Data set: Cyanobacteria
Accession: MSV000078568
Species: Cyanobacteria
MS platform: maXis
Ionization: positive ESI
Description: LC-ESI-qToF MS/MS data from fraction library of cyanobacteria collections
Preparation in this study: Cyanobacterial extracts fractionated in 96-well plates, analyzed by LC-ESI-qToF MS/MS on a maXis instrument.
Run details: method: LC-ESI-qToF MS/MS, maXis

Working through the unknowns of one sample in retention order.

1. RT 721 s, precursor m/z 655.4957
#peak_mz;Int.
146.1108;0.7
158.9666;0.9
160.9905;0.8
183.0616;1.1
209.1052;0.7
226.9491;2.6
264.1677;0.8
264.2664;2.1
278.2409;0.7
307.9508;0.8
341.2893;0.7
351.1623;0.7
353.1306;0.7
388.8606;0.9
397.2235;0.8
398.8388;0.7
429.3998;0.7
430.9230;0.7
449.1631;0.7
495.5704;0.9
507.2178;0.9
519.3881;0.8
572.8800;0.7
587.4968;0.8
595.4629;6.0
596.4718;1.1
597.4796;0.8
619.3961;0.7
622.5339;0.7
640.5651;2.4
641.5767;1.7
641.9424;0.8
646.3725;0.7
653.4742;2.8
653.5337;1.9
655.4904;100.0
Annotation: Best ion formula, uncertain: C39H68NaO6+.

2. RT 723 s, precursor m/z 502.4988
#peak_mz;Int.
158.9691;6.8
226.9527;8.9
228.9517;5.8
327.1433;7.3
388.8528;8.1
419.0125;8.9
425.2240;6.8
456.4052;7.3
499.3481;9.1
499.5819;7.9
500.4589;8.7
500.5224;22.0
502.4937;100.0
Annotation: Best ion formula, uncertain: C32H65NNaO+. Another ion of the same compound would help confirm this.

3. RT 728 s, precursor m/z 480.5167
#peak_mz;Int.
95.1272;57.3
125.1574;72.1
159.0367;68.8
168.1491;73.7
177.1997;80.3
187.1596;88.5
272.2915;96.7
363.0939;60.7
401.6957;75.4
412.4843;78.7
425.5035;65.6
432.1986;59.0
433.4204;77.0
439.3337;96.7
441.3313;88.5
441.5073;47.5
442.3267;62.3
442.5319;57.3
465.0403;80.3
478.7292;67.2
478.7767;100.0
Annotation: Best ion formula, uncertain: C32H66NO+. A better scan would help confirm this.

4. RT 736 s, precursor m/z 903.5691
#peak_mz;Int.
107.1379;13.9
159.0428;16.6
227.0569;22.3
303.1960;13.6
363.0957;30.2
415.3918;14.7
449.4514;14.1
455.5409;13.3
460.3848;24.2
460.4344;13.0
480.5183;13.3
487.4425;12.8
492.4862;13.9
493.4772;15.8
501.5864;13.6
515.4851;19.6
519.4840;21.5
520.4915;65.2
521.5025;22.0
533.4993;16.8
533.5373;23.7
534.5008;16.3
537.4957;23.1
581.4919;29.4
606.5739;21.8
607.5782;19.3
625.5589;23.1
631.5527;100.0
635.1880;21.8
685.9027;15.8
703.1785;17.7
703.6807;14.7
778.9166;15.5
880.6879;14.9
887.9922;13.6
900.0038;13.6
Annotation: Best ion formula, uncertain: C55H75N4O7+. A better scan would help confirm this.
